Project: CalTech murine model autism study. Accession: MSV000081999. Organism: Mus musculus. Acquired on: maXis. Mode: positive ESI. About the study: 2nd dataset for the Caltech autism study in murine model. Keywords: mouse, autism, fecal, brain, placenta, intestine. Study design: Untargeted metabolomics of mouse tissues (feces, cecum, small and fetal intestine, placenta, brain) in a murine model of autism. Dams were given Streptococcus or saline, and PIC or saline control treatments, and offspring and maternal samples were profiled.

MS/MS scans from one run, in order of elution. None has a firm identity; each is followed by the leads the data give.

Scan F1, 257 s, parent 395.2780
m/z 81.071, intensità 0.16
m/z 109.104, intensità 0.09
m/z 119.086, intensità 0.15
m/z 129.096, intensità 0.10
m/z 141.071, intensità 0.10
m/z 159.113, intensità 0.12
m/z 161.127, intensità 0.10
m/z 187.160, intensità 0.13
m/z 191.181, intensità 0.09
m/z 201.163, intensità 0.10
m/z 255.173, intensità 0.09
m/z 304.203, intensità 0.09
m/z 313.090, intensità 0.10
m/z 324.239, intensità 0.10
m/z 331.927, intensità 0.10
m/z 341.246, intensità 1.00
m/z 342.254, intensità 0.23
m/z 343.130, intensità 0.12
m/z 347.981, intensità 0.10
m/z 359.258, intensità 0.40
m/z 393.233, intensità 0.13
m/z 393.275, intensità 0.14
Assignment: C23H39O5+; most likely C23H38O5 as [M+H]+. No structure assigned. Confidence 0.79.
Peaks: m/z 201.163 C15H21+ | m/z 341.246 C23H33O2+ | m/z 342.254 C23H34O2+• | m/z 359.258 C23H35O3+
Candidates for C23H38O5 [M+H]+, with the chance of each: Norhyocholic acid, CC(CC(=O)O)C1CCC2C3C(O)C(O)C4CC(O)CCC4(C)C3CCC12C, p=28% | Norcholic acid, CC(CC(=O)O)C1CCC2C3C(O)CC4CC(O)CCC4(C)C3CC(O)C12C, p=5% | Noravicholic acid, CC(CC(=O)O)C1C(O)CC2C3C(O)CC4CC(O)CCC4(C)C3CCC21C, p=3% | other, p=64%

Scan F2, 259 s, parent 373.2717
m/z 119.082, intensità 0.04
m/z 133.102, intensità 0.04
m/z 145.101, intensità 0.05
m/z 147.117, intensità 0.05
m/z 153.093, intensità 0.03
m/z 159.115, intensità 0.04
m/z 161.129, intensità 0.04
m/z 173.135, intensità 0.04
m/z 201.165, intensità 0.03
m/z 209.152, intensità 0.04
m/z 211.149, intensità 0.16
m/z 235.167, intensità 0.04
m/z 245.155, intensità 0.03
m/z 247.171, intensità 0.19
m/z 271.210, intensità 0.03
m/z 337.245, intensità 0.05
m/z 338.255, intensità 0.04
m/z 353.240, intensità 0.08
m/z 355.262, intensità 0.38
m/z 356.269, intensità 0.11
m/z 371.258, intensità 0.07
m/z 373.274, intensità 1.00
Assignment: Best ion formula, uncertain: C24H37O3+. Class: Steroids and steroid derivatives. Confidence 0.59.
Peaks: m/z 145.101 C11H13+ | m/z 147.117 C11H15+ | m/z 159.115 C12H15+ | m/z 209.152 C13H21O2+ | m/z 235.167 C15H23O2+ | m/z 355.262 C24H35O2+ | m/z 356.269 C24H36O2+• | m/z 373.274 C24H37O3+ (precursor)

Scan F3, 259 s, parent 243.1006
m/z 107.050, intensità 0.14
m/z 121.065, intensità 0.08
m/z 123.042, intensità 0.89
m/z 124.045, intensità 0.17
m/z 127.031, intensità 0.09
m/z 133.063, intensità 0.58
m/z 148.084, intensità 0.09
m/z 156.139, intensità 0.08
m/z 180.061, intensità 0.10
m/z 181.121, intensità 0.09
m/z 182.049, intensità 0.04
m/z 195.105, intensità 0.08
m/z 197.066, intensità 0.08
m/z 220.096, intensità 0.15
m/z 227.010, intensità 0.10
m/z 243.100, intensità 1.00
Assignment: The ion is C15H15O3+. A better scan would help confirm this.

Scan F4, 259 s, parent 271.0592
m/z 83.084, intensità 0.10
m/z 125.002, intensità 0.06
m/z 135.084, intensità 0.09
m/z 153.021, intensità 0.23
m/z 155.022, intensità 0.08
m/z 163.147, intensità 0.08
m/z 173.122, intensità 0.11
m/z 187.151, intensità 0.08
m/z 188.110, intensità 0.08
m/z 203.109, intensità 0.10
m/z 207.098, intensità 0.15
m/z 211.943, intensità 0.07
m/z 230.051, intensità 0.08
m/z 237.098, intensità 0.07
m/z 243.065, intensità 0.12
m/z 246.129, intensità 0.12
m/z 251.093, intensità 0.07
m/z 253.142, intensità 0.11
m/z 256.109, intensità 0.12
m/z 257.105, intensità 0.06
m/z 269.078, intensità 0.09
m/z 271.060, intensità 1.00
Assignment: Losses from the precursor: CO to 243.065, C6H10O4 to 125.002.

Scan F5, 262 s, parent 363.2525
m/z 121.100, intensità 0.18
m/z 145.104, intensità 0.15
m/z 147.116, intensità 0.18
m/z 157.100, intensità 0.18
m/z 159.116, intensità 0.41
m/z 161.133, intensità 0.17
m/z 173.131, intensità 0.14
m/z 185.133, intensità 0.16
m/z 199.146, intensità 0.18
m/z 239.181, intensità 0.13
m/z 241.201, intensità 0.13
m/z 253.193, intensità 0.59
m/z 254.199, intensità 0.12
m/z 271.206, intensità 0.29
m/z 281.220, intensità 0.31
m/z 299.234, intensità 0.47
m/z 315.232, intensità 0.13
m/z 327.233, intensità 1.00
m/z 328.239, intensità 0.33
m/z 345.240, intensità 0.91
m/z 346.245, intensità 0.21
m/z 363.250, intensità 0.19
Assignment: The ion is C22H35O4+. A better scan would help confirm this.

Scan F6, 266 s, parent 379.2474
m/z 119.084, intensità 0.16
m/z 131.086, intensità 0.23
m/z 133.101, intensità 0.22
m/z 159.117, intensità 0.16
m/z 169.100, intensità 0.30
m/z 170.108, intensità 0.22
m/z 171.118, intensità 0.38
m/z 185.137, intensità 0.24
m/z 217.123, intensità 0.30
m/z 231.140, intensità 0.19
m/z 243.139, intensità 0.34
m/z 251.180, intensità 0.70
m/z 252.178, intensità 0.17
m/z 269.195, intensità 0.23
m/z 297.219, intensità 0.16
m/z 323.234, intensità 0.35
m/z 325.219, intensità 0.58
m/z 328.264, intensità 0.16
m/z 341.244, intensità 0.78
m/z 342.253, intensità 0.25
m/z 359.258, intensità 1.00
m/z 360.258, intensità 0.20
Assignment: The ion is C22H35O5+.

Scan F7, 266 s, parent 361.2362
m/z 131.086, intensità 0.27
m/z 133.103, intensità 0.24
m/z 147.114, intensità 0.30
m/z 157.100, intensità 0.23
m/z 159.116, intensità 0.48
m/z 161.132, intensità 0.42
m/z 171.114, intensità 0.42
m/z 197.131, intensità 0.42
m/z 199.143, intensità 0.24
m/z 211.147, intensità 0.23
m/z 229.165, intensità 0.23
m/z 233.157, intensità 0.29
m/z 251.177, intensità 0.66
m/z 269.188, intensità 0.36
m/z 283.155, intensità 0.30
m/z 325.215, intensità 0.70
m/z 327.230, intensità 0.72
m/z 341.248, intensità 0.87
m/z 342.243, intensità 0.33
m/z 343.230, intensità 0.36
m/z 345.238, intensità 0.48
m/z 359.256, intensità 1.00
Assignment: The ion is C22H33O4+. Some main peaks are unassigned, so the spectrum may be mixed.

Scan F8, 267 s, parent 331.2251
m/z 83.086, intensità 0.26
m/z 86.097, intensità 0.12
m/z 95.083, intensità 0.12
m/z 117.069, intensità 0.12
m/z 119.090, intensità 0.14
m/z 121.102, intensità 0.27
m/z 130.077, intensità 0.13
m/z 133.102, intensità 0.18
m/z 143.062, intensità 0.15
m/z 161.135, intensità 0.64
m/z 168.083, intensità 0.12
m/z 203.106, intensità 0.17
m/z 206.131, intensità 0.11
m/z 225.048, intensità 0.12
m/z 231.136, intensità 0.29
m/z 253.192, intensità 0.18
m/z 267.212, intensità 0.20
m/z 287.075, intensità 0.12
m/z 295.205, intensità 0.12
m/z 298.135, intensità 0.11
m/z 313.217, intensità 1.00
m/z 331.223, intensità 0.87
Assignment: Small ions: 117.069 C9H9+, 83.086 C6H11+.

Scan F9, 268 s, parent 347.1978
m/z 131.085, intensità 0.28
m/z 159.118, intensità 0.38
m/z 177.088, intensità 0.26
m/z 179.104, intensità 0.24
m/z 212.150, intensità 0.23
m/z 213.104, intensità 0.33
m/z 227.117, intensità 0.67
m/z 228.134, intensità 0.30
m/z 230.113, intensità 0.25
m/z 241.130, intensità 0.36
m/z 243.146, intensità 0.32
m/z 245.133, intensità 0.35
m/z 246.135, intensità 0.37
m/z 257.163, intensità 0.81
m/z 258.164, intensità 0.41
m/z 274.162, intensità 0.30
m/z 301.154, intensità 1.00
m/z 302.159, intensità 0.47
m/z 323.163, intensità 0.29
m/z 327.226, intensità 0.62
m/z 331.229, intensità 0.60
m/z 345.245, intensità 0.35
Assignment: Small ions: 131.085 C10H11+.

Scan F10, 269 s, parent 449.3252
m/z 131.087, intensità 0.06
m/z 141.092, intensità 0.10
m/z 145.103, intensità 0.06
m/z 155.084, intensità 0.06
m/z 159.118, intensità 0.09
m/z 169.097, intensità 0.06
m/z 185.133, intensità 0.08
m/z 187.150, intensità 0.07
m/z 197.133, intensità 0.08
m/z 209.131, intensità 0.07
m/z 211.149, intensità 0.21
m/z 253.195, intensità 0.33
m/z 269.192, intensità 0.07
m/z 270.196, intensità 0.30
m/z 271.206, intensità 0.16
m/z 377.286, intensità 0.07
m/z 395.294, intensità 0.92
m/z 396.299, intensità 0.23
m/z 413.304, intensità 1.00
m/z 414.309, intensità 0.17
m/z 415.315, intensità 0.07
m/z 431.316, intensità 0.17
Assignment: The ion is C27H45O5+. A better scan would help confirm this.

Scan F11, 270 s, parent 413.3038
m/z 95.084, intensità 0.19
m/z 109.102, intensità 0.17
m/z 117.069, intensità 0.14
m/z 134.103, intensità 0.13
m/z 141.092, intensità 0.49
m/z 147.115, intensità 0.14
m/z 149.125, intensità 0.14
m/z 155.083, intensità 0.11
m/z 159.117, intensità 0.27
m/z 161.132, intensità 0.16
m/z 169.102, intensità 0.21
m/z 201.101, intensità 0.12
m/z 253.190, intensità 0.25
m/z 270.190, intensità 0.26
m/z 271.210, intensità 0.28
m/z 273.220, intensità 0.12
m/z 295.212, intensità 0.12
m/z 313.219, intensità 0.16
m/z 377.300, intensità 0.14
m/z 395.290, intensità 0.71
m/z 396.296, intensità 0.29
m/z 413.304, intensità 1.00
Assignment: C27H41O3+; most likely C27H40O3 as [M+H]+. No structure assigned.

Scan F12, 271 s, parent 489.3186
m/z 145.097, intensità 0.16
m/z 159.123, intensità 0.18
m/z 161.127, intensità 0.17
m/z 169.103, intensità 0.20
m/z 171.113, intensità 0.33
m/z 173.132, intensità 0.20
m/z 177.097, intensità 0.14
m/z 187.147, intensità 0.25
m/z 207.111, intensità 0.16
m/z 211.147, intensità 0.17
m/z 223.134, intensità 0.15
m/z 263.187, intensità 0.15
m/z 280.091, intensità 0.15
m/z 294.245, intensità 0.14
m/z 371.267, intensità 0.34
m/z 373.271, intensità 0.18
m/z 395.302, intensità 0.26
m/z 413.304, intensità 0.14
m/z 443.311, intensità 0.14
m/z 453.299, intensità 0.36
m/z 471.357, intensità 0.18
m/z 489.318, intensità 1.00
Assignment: Best ion formula, uncertain: C29H45O6+. A better scan would help confirm this. Some main peaks are unassigned, so the spectrum may be mixed.

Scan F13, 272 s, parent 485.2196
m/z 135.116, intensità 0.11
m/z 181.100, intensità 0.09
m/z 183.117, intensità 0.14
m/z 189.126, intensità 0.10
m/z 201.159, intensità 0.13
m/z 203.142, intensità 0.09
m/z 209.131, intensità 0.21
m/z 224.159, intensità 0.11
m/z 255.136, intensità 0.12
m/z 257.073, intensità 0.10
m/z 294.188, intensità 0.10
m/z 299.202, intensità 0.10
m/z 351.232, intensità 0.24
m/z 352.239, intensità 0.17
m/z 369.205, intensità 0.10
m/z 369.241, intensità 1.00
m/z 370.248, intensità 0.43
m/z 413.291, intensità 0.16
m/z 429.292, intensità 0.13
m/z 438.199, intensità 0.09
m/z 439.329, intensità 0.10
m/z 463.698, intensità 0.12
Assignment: Small ions: 135.116 C10H15+.

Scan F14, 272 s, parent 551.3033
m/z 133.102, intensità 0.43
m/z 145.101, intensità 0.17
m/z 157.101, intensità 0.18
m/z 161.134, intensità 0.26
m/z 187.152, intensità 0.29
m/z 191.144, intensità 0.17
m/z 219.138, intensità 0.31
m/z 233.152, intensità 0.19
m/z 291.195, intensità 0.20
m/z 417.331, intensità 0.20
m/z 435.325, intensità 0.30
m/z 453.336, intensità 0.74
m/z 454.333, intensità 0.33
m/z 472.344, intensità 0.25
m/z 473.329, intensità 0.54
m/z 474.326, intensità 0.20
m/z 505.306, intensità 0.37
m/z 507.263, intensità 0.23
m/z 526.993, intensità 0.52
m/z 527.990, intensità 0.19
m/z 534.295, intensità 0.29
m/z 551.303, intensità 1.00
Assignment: Best ion formula, uncertain: C30H47O7S+. A better scan would help confirm this.

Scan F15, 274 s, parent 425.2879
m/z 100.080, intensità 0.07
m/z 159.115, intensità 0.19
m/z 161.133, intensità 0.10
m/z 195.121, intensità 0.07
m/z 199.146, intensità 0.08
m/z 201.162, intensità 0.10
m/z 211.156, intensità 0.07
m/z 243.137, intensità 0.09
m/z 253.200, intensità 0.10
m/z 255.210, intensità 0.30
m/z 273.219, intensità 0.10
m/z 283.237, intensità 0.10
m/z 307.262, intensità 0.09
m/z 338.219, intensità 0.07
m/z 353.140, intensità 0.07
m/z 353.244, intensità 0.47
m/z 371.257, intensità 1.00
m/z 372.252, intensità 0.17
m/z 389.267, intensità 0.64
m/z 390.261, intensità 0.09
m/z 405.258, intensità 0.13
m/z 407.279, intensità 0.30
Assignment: Best ion formula, uncertain: C24H41O6+. Confidence 0.59.
Peaks: m/z 195.121 C8H19O5+ | m/z 199.146 C15H19+ | m/z 201.162 C15H21+ | m/z 307.262 C20H35O2+ | m/z 371.257 C24H35O3+ | m/z 389.267 C24H37O4+ | m/z 407.279 C24H39O5+

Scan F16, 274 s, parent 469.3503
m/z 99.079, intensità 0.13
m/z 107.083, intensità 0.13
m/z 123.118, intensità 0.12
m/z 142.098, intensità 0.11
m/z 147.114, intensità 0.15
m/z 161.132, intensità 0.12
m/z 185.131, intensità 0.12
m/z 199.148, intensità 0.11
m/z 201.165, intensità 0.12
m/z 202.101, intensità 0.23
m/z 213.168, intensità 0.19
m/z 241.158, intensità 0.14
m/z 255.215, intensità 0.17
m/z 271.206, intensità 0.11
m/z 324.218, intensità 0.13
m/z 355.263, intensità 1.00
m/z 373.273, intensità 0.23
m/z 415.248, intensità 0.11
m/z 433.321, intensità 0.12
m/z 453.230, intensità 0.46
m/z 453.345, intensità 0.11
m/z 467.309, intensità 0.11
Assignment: Small ions: 161.132 C12H17+.

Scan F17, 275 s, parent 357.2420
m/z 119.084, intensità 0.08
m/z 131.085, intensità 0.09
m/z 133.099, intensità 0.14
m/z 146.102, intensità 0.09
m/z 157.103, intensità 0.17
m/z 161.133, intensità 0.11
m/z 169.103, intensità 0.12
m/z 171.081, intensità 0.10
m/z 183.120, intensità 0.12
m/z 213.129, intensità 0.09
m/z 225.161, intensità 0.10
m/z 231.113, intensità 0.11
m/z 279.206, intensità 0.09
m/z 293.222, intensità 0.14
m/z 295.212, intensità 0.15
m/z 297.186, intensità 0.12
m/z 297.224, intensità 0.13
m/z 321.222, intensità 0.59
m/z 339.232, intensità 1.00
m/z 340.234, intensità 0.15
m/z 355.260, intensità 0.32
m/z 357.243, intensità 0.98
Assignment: The ion is C23H33O3+.

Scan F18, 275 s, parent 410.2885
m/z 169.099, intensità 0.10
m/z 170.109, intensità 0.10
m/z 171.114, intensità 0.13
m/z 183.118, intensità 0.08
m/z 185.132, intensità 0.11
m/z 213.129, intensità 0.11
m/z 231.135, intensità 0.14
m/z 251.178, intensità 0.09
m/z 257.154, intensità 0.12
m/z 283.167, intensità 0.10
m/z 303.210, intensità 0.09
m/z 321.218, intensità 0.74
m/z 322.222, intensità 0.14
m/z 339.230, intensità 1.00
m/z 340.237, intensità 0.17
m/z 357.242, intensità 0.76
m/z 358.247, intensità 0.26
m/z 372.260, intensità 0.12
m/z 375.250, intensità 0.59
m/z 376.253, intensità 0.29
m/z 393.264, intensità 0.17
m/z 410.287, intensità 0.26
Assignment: C23H40NO5+; most likely C23H36O5 as [M+NH4]+. No structure assigned. Confidence 0.89.
Peaks: m/z 185.132 C14H17+ | m/z 321.218 C23H29O+ | m/z 339.230 C23H31O2+ | m/z 340.237 C23H32O2+• | m/z 357.242 C23H33O3+ | m/z 375.250 C23H35O4+ | m/z 410.287 C23H40NO5+ (precursor)
Candidates for C23H36O5 [M+NH4]+, with the chance of each: CC(CC(=O)O)C1CCC2C3C(=O)CC4CC(O)CCC4(C)C3CC(O)C12C, p=24% | CC12CCC(O)CC1CC(=O)C1C2CC(O)C2(C)C(CCCC(=O)O)CCC12, p=7% | CCCC1(C(O)CC=CC2C(O)CC(=O)C2CC=CCCCC(=O)O)CCC1, p=6% | CC(CCC(=O)O)C1CCC2C3C(O)CC4CC(O)CCC4(C)C3CC3OC312, p=3% | other, p=60%

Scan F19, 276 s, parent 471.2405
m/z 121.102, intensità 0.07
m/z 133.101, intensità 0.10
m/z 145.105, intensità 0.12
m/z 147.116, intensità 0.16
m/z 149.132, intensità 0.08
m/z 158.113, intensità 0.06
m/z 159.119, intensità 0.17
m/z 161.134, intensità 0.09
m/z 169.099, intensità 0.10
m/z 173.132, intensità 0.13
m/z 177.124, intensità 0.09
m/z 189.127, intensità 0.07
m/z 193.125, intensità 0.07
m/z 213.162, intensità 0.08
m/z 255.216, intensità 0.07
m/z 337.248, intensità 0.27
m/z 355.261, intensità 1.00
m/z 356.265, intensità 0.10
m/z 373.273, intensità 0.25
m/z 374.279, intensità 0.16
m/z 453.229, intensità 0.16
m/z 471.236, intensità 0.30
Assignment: Best ion formula, uncertain: C24H39O7S+.

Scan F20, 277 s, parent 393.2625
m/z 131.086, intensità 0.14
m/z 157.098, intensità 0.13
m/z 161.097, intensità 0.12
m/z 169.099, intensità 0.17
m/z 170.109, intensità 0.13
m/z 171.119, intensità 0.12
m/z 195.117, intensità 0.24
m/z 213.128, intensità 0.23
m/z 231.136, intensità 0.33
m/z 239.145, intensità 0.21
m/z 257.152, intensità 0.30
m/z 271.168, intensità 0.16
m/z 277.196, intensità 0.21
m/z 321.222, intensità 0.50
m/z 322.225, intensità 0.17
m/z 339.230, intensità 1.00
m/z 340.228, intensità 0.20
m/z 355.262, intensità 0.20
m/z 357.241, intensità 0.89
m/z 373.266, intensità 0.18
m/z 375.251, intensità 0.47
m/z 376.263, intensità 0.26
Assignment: The ion is C23H37O5+. A better scan would help confirm this.

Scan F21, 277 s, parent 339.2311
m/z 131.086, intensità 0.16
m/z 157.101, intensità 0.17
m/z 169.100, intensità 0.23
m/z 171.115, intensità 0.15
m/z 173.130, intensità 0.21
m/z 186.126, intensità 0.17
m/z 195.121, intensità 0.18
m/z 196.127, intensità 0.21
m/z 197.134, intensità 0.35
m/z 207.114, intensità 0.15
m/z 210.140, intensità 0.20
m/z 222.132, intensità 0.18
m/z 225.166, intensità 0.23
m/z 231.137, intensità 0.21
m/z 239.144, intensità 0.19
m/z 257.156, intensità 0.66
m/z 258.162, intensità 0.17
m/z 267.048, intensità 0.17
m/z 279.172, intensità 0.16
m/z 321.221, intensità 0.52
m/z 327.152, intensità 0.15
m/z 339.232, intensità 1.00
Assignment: Best ion formula, uncertain: C23H31O2+.

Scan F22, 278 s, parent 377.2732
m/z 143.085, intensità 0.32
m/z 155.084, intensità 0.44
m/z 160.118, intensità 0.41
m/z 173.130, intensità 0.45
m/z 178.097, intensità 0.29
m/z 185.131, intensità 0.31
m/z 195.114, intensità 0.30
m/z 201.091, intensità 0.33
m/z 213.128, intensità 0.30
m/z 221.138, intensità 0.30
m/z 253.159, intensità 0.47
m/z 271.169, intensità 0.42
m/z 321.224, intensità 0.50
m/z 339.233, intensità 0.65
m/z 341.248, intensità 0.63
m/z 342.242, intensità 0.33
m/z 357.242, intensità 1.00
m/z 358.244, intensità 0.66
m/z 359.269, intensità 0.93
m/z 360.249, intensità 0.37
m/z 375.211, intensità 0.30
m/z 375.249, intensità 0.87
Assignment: Small ions: 155.084 C12H11+, 143.085 C11H11+.
